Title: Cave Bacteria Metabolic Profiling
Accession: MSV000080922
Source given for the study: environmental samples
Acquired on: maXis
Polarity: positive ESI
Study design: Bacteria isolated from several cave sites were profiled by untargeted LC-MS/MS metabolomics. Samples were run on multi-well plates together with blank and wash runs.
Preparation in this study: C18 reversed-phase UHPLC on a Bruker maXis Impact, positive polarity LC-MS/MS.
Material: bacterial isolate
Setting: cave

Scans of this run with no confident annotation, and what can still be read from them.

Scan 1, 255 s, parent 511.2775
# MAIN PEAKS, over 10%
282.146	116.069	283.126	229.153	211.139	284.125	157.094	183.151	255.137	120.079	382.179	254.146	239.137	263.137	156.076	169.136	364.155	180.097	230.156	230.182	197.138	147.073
Small ions: 116.069 C5H10NO2+.

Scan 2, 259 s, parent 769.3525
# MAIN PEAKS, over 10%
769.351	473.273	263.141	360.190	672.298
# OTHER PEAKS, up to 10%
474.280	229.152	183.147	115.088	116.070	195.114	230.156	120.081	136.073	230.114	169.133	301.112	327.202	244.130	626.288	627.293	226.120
Likely formula C39H50N6O9 ([M+Na]+, ion C39H50N6NaO9+). This ion alone may not settle the call.

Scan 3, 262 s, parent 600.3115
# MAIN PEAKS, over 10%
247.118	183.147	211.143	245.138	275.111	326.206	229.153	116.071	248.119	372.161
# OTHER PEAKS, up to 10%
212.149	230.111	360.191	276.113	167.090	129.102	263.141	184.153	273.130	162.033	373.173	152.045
Main product ions: 229.153 C11H21N2O3+, 211.143 C11H19N2O2+, 116.071 C5H10NO2+. Tentative composition C29H42N7O7+.

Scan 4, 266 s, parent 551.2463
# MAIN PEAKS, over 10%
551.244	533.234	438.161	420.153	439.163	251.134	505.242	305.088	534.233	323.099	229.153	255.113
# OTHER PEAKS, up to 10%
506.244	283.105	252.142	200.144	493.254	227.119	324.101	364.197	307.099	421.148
Losses from the precursor: H2O to 533.234, CH2O2 to 505.242. Likely formula C27H36N4O7 ([M+Na]+, ion C27H36N4NaO7+). This scan alone may not settle the call.

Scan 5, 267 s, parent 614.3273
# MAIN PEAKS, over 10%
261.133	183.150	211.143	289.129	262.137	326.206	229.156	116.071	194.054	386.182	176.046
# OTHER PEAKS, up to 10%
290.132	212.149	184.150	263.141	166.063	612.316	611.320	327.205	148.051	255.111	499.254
Assigned ions: 229.156 C11H21N2O3+, 211.143 C11H19N2O2+, 183.150 C10H19N2O+. Tentative composition C30H44N7O7+.

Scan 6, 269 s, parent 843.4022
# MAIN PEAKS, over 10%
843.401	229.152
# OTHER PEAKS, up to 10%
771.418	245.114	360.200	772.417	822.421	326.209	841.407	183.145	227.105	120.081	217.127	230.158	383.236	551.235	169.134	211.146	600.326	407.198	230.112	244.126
Tentative composition C41H56N8NaO10+. This ion alone may not settle the call.

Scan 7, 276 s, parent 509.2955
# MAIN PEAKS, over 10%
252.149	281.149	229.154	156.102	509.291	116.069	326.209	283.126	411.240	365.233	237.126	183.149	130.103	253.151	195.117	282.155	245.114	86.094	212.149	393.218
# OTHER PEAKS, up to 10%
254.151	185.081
Assigned ions: 252.149 C16H18N3+, 229.154 C11H21N2O3+, 156.102 C8H14NO2+. Tentative composition C25H41N4O7+.

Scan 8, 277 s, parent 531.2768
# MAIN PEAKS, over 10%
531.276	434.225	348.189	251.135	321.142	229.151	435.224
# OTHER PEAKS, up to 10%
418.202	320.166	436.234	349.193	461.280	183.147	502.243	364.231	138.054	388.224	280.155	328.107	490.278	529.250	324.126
Likely formula C25H40N4O7 ([M+Na]+, ion C25H40N4NaO7+). This scan alone may not settle the call.

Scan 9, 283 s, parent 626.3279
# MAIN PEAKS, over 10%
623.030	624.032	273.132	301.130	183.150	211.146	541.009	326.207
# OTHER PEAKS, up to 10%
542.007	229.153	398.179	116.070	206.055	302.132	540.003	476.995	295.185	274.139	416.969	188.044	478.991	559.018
Fragments: 229.153 C11H21N2O3+, 206.055 C9H8N3O3+, 183.150 C10H19N2O+, 116.070 C5H10NO2+. Likely formula C31H43N7O7 ([M+H]+, ion C31H44N7O7+). Much of the strong signal is not assigned to this ion.

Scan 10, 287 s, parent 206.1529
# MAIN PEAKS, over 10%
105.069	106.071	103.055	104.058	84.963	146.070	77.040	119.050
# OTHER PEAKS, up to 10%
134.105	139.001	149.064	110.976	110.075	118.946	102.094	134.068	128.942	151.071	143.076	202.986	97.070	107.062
Assigned ions: 105.069 C8H9+, 103.055 C8H7+. Tentative composition C13H20NO+.

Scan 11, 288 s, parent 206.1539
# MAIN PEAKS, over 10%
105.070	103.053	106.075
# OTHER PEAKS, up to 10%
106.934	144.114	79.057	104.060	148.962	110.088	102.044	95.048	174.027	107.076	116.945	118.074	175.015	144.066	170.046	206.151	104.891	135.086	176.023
The ion is C13H20NO+. This scan alone may not settle the call.

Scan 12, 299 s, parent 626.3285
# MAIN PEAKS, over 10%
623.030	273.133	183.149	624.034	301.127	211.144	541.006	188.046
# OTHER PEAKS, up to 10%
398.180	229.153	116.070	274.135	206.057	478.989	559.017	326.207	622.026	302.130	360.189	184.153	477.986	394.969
Fragments: 211.144 C11H19N2O2+, 183.149 C10H19N2O+. Likely formula C31H43N7O7 ([M+H]+, ion C31H44N7O7+).

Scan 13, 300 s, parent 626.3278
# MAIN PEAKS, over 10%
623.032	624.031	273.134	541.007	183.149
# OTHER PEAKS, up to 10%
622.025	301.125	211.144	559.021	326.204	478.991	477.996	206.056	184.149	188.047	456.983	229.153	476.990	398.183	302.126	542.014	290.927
Main product ions: 326.204 C11H28N5O6+, 211.144 C11H19N2O2+, 206.056 C9H8N3O3+, 183.149 C10H19N2O+. Likely formula C31H43N7O7 ([M+H]+, ion C31H44N7O7+). Much of the strong signal is not assigned to this ion.

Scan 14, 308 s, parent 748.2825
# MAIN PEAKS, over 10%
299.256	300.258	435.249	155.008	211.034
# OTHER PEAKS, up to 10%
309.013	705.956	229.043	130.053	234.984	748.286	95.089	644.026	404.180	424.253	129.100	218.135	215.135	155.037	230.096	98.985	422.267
No confident match or formula.

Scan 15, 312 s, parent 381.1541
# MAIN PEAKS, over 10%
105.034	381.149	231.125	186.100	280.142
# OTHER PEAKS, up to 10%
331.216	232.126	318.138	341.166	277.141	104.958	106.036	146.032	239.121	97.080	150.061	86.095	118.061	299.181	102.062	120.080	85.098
Small ions: 86.095 C5H12N+.

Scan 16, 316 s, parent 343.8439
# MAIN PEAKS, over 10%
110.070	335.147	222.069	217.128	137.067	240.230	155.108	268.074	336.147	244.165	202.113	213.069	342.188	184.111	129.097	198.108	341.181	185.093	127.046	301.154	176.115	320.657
Unassigned.

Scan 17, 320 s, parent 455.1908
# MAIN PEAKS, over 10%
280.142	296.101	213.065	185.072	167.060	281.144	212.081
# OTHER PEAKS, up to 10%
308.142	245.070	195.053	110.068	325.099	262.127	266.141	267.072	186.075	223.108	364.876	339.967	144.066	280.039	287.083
Main product ions: 280.142 C17H18N3O+, 213.065 C12H9N2O2+. Tentative composition C23H27N4O6+.

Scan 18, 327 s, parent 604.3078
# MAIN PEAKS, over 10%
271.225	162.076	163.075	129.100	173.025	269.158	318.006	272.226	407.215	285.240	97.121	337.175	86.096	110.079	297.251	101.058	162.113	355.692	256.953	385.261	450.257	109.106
Small ions: 86.096 C5H12N+. Often a marker: 86.096 (leucine or isoleucine immonium); isomers are possible.

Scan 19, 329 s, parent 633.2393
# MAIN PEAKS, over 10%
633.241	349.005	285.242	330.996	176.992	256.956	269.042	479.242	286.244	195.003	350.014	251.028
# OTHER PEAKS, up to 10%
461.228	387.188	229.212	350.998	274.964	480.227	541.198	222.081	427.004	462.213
Not annotated.

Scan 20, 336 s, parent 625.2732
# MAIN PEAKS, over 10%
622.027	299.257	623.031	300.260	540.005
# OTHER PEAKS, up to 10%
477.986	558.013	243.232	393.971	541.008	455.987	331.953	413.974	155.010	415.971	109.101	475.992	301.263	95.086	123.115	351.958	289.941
Fragments: 299.257 C18H35O3+, 243.232 C15H31O2+. Likely formula C24H50O14P2 ([M+H]+, ion C24H51O14P2+). Much of the strong signal is not assigned to this ion.

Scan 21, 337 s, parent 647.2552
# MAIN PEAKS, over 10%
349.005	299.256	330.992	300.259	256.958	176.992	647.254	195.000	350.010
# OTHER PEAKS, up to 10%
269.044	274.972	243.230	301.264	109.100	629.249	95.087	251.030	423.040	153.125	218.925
Fragment formulas: 299.256 C18H35O3+, 176.992 C3H7NaO5P+. Likely formula C24H50O14P2 ([M+Na]+, ion C24H50NaO14P2+).

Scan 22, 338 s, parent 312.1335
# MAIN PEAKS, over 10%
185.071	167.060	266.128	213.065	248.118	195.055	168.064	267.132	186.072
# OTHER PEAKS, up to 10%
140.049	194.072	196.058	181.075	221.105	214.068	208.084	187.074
Losses from the precursor: CH2O2 to 266.128, CH2O2 + H2O to 248.118. Fragment formulas: 266.128 C16H16N3O+, 185.071 C11H9N2O+, 167.060 C11H7N2+. Tentatively CC(C)C(NC(=O)c1cc2c(cn1)[nH]c1ccccc12)C(=O)O (C17H17N3O3, [M+H]+).
Chance of each structure for C17H17N3O3 [M+H]+: 58% CC(C)C(NC(=O)c1cc2c(cn1)[nH]c1ccccc12)C(=O)O; 5% CC(C)C(NC(=O)c1nccc2c1[nH]c1ccccc12)C(=O)O (in silico); 37% other
